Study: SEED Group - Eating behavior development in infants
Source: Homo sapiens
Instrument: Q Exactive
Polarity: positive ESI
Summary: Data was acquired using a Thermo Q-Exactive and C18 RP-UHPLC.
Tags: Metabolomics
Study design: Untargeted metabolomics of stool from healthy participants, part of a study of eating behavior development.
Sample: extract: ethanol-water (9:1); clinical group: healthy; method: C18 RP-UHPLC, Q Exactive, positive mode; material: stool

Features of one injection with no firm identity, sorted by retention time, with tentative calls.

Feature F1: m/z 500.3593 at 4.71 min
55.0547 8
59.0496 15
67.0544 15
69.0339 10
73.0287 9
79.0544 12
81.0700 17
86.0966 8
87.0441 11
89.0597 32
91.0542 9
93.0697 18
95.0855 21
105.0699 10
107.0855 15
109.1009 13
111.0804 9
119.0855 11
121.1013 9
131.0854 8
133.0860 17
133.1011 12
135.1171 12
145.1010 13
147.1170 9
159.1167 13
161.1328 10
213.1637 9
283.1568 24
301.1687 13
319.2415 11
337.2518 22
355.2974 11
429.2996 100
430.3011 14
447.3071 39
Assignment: Ion C27H50NO7+, likely [M+NH4]+ of C27H46O7; structure open. Likely class: Steroids and steroid derivatives. A better scan would help confirm this. (p = 0.80).
Peak assignments: 55.0547 = C4H7+ | 59.0496 = C3H7O+ | 67.0544 = C5H7+ | 69.0339 = C4H5O+ | 73.0287 = C3H5O2+ | 79.0544 = C6H7+ | 81.0700 = C6H9+ | 87.0441 = C4H7O2+ | 91.0542 = C7H7+ | 93.0697 = C7H9+ | 95.0855 = C7H11+ | 105.0699 = C8H9+ | 107.0855 = C8H11+ | 109.1009 = C8H13+ | 111.0804 = C7H11O+ | 119.0855 = C9H11+ | 121.1013 = C9H13+ | 131.0854 = C10H11+ | 135.1171 = C10H15+ | 145.1010 = C11H13+ | 147.1170 = C11H15+ | 159.1167 = C12H15+ | 161.1328 = C12H17+ | 213.1637 = C16H21+ | 337.2518 = C24H33O+ | 355.2974 = C25H39O+ | 429.2996 = C27H41O4+ loss of H9NO3

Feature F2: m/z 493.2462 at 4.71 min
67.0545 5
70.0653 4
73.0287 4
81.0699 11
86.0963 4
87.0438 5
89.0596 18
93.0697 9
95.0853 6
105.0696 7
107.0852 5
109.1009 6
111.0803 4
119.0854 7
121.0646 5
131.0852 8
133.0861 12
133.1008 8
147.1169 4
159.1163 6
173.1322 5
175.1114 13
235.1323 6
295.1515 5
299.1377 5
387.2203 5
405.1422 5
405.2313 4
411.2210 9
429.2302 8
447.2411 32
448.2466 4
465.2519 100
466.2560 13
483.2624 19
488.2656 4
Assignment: Ion formula probably C24H37N4O5S+. (p = 0.57).
Peak assignments: 67.0545 = C5H7+ | 73.0287 = C3H5O2+ | 81.0699 = C6H9+ | 86.0963 = C5H12N+ | 87.0438 = C4H7O2+ | 93.0697 = C7H9+ | 95.0853 = C7H11+ | 105.0696 = C8H9+ | 107.0852 = C8H11+ | 109.1009 = C8H13+ | 111.0803 = C7H11O+ | 119.0854 = C9H11+ | 121.0646 = C8H9O+ | 131.0852 = C10H11+ | 159.1163 = C12H15+ | 173.1322 = C13H17+ | 175.1114 = C12H15O+ | 235.1323 = C14H19O3+ | 295.1515 = C20H23S+ | 405.2313 = C21H33N4O2S+ loss of C3H4O3 | 429.2302 = C23H33N4O2S+ loss of CH2O2 + H2O | 447.2411 = C23H35N4O3S+ loss of CH2O2 | 465.2519 = C23H37N4O4S+ loss of CO

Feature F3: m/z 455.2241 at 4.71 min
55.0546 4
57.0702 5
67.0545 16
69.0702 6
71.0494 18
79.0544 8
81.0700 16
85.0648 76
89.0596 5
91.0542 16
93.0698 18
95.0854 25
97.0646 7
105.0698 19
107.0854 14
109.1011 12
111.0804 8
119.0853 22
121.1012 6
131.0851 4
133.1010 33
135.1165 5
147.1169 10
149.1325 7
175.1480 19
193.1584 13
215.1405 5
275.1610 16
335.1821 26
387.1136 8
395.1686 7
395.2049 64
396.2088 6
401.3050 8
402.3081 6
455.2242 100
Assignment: Ion C21H36NaO9+, likely [M+Na]+ of C21H36O9; structure open. (p = 0.78).
Peak assignments: 55.0546 = C4H7+ | 57.0702 = C4H9+ | 67.0545 = C5H7+ | 69.0702 = C5H9+ | 71.0494 = C4H7O+ | 79.0544 = C6H7+ | 81.0700 = C6H9+ | 85.0648 = C5H9O+ | 89.0596 = C4H9O2+ | 91.0542 = C7H7+ | 93.0698 = C7H9+ | 95.0854 = C7H11+ | 97.0646 = C6H9O+ | 105.0698 = C8H9+ | 107.0854 = C8H11+ | 109.1011 = C8H13+ | 111.0804 = C7H11O+ | 119.0853 = C9H11+ | 121.1012 = C9H13+ | 131.0851 = C10H11+ | 135.1165 = C10H15+ | 147.1169 = C11H15+ | 149.1325 = C11H17+ | 175.1480 = C13H19+ | 193.1584 = C13H21O+ | 215.1405 = C13H20NaO+ | 275.1610 = C15H24NaO3+ | 335.1821 = C17H28NaO5+ | 395.1686 = C18H28NaO8+ loss of C3H8O | 455.2242 = C21H36NaO9+ (precursor)

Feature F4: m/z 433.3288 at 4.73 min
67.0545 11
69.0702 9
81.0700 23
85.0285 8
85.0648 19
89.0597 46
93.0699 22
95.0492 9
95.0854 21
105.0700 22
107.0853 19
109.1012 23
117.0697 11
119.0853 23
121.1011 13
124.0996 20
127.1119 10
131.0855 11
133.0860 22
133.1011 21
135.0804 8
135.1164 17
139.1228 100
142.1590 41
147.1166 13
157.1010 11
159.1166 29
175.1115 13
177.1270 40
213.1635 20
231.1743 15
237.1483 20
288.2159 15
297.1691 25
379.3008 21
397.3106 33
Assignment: Ion formula probably C27H45O4+. May be an in-source fragment. (p = 0.68).
Peak assignments: 67.0545 = C5H7+ | 69.0702 = C5H9+ | 81.0700 = C6H9+ | 85.0285 = C4H5O2+ | 85.0648 = C5H9O+ | 93.0699 = C7H9+ | 95.0492 = C6H7O+ | 95.0854 = C7H11+ | 105.0700 = C8H9+ | 107.0853 = C8H11+ | 109.1012 = C8H13+ | 117.0697 = C9H9+ | 119.0853 = C9H11+ | 121.1011 = C9H13+ | 127.1119 = C8H15O+ | 131.0855 = C10H11+ | 135.0804 = C9H11O+ | 135.1164 = C10H15+ | 147.1166 = C11H15+ | 157.1010 = C12H13+ | 159.1166 = C12H15+ | 175.1115 = C12H15O+ | 177.1270 = C12H17O+ | 213.1635 = C16H21+ | 231.1743 = C16H23O+ | 237.1483 = C14H21O3+ | 379.3008 = C27H39O+ loss of 3 H2O | 397.3106 = C27H41O2+ loss of 2 H2O

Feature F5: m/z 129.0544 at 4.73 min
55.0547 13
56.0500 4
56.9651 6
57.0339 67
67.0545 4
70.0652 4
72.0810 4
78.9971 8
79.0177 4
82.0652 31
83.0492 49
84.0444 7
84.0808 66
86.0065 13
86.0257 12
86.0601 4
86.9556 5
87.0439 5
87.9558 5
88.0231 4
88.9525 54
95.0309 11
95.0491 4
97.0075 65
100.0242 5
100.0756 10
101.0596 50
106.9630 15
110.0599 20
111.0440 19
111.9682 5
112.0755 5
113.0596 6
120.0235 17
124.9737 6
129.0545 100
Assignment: Precursor loses H2O to 111.0440, CO to 101.0596, CH2O2 to 83.0492, C2H2O3 to 55.0547. Low-mass fragments fit 87.0439 C4H7O2+, 84.0444 C4H6NO+, 67.0545 C5H7+, 57.0339 C3H5O+, 56.0500 C3H6N+, 55.0547 C4H7+.

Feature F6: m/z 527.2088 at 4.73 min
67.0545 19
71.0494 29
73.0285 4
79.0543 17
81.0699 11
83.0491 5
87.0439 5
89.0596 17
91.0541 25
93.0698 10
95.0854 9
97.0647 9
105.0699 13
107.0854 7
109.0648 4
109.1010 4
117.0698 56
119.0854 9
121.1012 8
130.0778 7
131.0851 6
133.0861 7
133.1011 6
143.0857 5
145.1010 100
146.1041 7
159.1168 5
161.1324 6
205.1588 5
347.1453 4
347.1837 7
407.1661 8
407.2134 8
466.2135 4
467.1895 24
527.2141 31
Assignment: Precursor loses C2H4O2 to 467.1895. Low-mass fragments fit 161.1324 C12H17+, 159.1168 C12H15+, 145.1010 C11H13+, 143.0857 C11H11+, 131.0851 C10H11+, 121.1012 C9H13+, 119.0854 C9H11+, 117.0698 C9H9+, 107.0854 C8H11+, 105.0699 C8H9+, 95.0854 C7H11+, 93.0698 C7H9+, 91.0541 C7H7+, 89.0596 C4H9O2+, 87.0439 C4H7O2+, 81.0699 C6H9+, 79.0543 C6H7+, 71.0494 C4H7O+, 67.0545 C5H7+. Often a marker: 91.0541 (benzyl or tropylium), 89.0596 (polyethylene glycol unit); isomers are possible. Candidate ion formulas, none certain: C29H37O5P2+ 0.22; C29H35O7S+ 0.11.

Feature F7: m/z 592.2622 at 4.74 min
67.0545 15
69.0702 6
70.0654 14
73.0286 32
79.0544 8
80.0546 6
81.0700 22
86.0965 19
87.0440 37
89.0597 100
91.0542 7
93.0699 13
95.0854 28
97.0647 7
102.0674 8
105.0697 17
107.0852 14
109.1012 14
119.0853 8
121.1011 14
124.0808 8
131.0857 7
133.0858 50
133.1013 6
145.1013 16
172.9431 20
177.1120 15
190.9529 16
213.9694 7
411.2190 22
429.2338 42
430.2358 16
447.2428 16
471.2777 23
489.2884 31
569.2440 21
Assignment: Low-mass fragments fit 145.1013 C11H13+, 131.0857 C10H11+, 121.1011 C9H13+, 119.0853 C9H11+, 109.1012 C8H13+, 107.0852 C8H11+, 105.0697 C8H9+, 95.0854 C7H11+, 93.0699 C7H9+, 91.0542 C7H7+, 89.0597 C4H9O2+, 87.0440 C4H7O2+, 86.0965 C5H12N+, 81.0700 C6H9+, 79.0544 C6H7+, 73.0286 C3H5O2+, 70.0654 C4H8N+, 69.0702 C5H9+, 67.0545 C5H7+. Often a marker: 89.0597 (polyethylene glycol unit), 86.0965 (leucine or isoleucine immonium); isomers are possible.

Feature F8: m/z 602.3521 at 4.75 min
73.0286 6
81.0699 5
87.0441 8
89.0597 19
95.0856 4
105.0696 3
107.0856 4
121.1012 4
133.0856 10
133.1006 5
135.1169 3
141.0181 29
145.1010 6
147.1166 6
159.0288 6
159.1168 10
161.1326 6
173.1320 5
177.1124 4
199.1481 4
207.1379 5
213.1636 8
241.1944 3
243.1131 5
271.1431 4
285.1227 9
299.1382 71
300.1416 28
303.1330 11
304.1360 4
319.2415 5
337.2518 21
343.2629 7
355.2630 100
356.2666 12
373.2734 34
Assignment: Ion C30H52NO11+, likely [M+NH4]+ of C30H48O11; structure open.

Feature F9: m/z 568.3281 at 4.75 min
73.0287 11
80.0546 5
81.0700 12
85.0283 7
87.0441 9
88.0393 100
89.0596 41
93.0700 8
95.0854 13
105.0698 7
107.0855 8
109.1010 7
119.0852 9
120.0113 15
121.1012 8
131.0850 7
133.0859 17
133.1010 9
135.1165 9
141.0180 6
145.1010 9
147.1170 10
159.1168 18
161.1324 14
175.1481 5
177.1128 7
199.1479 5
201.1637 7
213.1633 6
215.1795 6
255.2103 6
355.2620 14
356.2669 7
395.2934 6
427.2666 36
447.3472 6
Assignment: Low-mass fragments fit 161.1324 C12H17+, 159.1168 C12H15+, 147.1170 C11H15+, 145.1010 C11H13+, 135.1165 C10H15+, 131.0850 C10H11+, 121.1012 C9H13+, 119.0852 C9H11+, 109.1010 C8H13+, 107.0855 C8H11+, 105.0698 C8H9+, 95.0854 C7H11+, 93.0700 C7H9+, 89.0596 C4H9O2+, 88.0393 C3H6NO2+, 87.0441 C4H7O2+, 85.0283 C4H5O2+, 81.0700 C6H9+, 73.0287 C3H5O2+. Often a marker: 89.0596 (polyethylene glycol unit); isomers are possible. Candidate ion formulas, none certain: C30H50NO7S+ 0.43; C26H50NO12+ 0.31; C33H46NO7+ 0.26.

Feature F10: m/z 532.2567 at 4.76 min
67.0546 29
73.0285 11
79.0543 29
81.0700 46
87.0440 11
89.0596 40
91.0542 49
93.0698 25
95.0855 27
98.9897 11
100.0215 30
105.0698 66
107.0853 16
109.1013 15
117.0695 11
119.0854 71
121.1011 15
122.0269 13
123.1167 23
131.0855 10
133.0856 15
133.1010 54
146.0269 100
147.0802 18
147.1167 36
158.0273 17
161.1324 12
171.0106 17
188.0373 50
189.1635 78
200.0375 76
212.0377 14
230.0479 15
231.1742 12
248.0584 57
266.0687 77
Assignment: Ion formula probably C25H42NO9S+. (p = 0.64).
Peak assignments: 67.0546 = C5H7+ | 73.0285 = C3H5O2+ | 79.0543 = C6H7+ | 81.0700 = C6H9+ | 87.0440 = C4H7O2+ | 89.0596 = C4H9O2+ | 91.0542 = C7H7+ | 93.0698 = C7H9+ | 95.0855 = C7H11+ | 98.9897 = C4H3OS+ | 100.0215 = C4H6NS+ | 105.0698 = C8H9+ | 107.0853 = C8H11+ | 109.1013 = C8H13+ | 117.0695 = C9H9+ | 119.0854 = C9H11+ | 121.1011 = C9H13+ | 122.0269 = C3H8NO2S+ | 123.1167 = C9H15+ | 131.0855 = C10H11+ | 146.0269 = C5H8NO2S+ | 147.0802 = C10H11O+ | 147.1167 = C11H15+ | 158.0273 = C6H8NO2S+ | 161.1324 = C12H17+ | 171.0106 = C7H7O3S+ | 188.0373 = C7H10NO3S+ | 189.1635 = C14H21+ | 200.0375 = C8H10NO3S+ | 212.0377 = C9H10NO3S+ | 230.0479 = C9H12NO4S+ | 231.1742 = C16H23O+ | 248.0584 = C9H14NO5S+ | 266.0687 = C9H16NO6S+

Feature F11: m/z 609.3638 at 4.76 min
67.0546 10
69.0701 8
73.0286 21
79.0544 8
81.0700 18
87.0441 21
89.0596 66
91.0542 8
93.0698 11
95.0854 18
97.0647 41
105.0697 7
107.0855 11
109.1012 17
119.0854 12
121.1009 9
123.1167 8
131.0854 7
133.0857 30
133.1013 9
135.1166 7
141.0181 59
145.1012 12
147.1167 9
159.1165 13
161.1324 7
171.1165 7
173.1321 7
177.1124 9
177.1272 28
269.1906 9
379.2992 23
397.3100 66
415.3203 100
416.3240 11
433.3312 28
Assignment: Ion C33H53O10+, likely [M+H]+ of C33H52O10; structure open. Likely class: Steroids and steroid derivatives. (p = 0.85).
Peak assignments: 67.0546 = C5H7+ | 69.0701 = C5H9+ | 73.0286 = C3H5O2+ | 79.0544 = C6H7+ | 81.0700 = C6H9+ | 87.0441 = C4H7O2+ | 89.0596 = C4H9O2+ | 91.0542 = C7H7+ | 93.0698 = C7H9+ | 95.0854 = C7H11+ | 97.0647 = C6H9O+ | 105.0697 = C8H9+ | 107.0855 = C8H11+ | 109.1012 = C8H13+ | 119.0854 = C9H11+ | 121.1009 = C9H13+ | 123.1167 = C9H15+ | 131.0854 = C10H11+ | 135.1166 = C10H15+ | 141.0181 = C6H5O4+ | 145.1012 = C11H13+ | 147.1167 = C11H15+ | 159.1165 = C12H15+ | 161.1324 = C12H17+ | 171.1165 = C13H15+ | 173.1321 = C13H17+ | 177.1124 = C8H17O4+ | 177.1272 = C12H17O+ | 269.1906 = C19H25O+ | 379.2992 = C27H39O+ | 397.3100 = C27H41O2+ | 415.3203 = C27H43O3+ | 433.3312 = C27H45O4+

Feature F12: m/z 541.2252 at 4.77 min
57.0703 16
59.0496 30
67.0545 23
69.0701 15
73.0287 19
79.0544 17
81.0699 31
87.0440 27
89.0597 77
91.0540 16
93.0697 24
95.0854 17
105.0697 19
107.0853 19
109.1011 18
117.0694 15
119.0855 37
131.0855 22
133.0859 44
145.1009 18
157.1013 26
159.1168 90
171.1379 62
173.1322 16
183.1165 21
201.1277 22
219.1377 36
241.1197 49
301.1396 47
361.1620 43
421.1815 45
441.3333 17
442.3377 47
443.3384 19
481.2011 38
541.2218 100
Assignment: Precursor loses C6H12O6 to 361.1620. Low-mass fragments fit 173.1322 C13H17+, 159.1168 C12H15+, 157.1013 C12H13+, 145.1009 C11H13+, 131.0855 C10H11+, 119.0855 C9H11+, 117.0694 C9H9+, 109.1011 C8H13+, 107.0853 C8H11+, 105.0697 C8H9+, 95.0854 C7H11+, 93.0697 C7H9+, 91.0540 C7H7+, 89.0597 C4H9O2+, 87.0440 C4H7O2+, 81.0699 C6H9+, 79.0544 C6H7+, 73.0287 C3H5O2+, 69.0701 C5H9+, 67.0545 C5H7+, 59.0496 C3H7O+, 57.0703 C4H9+. Often a marker: 91.0540 (benzyl or tropylium), 89.0597 (polyethylene glycol unit); isomers are possible.

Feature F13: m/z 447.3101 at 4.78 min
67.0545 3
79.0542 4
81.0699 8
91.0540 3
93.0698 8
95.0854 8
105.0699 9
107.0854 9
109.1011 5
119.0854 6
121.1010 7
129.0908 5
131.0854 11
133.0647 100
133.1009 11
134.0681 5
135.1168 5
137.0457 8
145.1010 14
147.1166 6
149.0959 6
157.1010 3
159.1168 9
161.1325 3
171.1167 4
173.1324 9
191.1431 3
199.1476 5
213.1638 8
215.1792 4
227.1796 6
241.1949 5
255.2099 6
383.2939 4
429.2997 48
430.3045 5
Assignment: Ion formula probably C27H43O5+. (p = 0.74).
Peak assignments: 81.0699 = C6H9+ | 93.0698 = C7H9+ | 95.0854 = C7H11+ | 105.0699 = C8H9+ | 107.0854 = C8H11+ | 109.1011 = C8H13+ | 119.0854 = C9H11+ | 121.1010 = C9H13+ | 129.0908 = C7H13O2+ | 131.0854 = C10H11+ | 133.0647 = C9H9O+ | 135.1168 = C10H15+ | 145.1010 = C11H13+ | 147.1166 = C11H15+ | 149.0959 = C10H13O+ | 159.1168 = C12H15+ | 171.1167 = C13H15+ | 173.1324 = C13H17+ | 199.1476 = C15H19+ | 213.1638 = C16H21+ | 227.1796 = C17H23+ | 241.1949 = C18H25+ | 255.2099 = C19H27+ | 383.2939 = C26H39O2+ loss of CH2O2 + H2O | 429.2997 = C27H41O4+ loss of H2O

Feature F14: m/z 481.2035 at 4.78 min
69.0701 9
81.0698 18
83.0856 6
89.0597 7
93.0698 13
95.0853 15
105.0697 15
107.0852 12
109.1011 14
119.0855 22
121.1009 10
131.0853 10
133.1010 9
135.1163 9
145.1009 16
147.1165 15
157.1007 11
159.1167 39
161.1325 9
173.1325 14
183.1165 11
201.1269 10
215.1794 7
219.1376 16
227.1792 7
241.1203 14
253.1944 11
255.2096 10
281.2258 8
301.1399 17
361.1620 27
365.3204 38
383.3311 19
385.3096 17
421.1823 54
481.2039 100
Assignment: Ion C22H34NaO10+, likely [M+Na]+ of C22H34O10; structure open. (p = 0.80).
Peak assignments: 69.0701 = C5H9+ | 81.0698 = C6H9+ | 83.0856 = C6H11+ | 89.0597 = C4H9O2+ | 93.0698 = C7H9+ | 95.0853 = C7H11+ | 105.0697 = C8H9+ | 107.0852 = C8H11+ | 109.1011 = C8H13+ | 119.0855 = C9H11+ | 121.1009 = C9H13+ | 131.0853 = C10H11+ | 135.1163 = C10H15+ | 145.1009 = C11H13+ | 147.1165 = C11H15+ | 157.1007 = C12H13+ | 159.1167 = C12H15+ | 161.1325 = C12H17+ | 173.1325 = C13H17+ | 183.1165 = C14H15+ | 201.1269 = C14H17O+ | 215.1794 = C16H23+ | 219.1376 = C14H19O2+ | 227.1792 = C17H23+ | 241.1203 = C14H18NaO2+ | 253.1944 = C19H25+ | 301.1399 = C16H22NaO4+ | 421.1823 = C20H30NaO8+ loss of C2H4O2 | 481.2039 = C22H34NaO10+ (precursor)

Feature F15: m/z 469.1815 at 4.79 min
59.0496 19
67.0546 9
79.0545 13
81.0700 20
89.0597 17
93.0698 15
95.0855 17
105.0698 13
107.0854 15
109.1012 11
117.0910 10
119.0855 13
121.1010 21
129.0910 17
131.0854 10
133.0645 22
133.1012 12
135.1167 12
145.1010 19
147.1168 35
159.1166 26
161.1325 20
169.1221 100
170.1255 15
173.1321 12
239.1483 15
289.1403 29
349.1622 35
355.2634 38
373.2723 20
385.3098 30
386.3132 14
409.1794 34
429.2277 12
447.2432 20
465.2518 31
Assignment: Low-mass fragments fit 173.1321 C13H17+, 161.1325 C12H17+, 159.1166 C12H15+, 147.1168 C11H15+, 145.1010 C11H13+, 135.1167 C10H15+, 131.0854 C10H11+, 121.1010 C9H13+, 119.0855 C9H11+, 109.1012 C8H13+, 107.0854 C8H11+, 105.0698 C8H9+, 95.0855 C7H11+, 93.0698 C7H9+, 89.0597 C4H9O2+, 81.0700 C6H9+, 79.0545 C6H7+, 67.0546 C5H7+, 59.0496 C3H7O+. Often a marker: 89.0597 (polyethylene glycol unit); isomers are possible.

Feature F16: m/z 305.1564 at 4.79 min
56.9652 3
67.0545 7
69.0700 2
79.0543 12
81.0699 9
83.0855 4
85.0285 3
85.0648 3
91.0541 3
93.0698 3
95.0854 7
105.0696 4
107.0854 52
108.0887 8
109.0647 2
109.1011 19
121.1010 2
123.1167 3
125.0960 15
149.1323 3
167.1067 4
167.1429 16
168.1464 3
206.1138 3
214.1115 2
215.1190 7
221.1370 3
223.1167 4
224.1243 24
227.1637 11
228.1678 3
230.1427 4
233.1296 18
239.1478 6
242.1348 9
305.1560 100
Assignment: Likely Hexaethylene glycol, OCCOCCOCCOCCOCCOCCO (C12H26O7, [M+Na]+). This ion alone may not settle the call. (p = 0.72).
Peak assignments: 67.0545 = C5H7+ | 69.0700 = C5H9+ | 79.0543 = C6H7+ | 81.0699 = C6H9+ | 83.0855 = C6H11+ | 85.0285 = C4H5O2+ | 85.0648 = C5H9O+ | 91.0541 = C7H7+ | 93.0698 = C7H9+ | 95.0854 = C7H11+ | 105.0696 = C8H9+ | 107.0854 = C8H11+ | 109.0647 = C7H9O+ | 109.1011 = C8H13+ | 121.1010 = C9H13+ | 123.1167 = C9H15+ | 125.0960 = C8H13O+ | 149.1323 = C11H17+ | 167.1067 = C10H15O2+ | 167.1429 = C11H19O+ | 221.1370 = C10H21O5+ from *CCOCCOCCOCCOCCO | 223.1167 = C9H19O6+ loss of C3H7NaO | 239.1478 = C10H23O6+ from *OCCOCCOCCOCCOCCO | 305.1560 = C12H26NaO7+ (precursor)
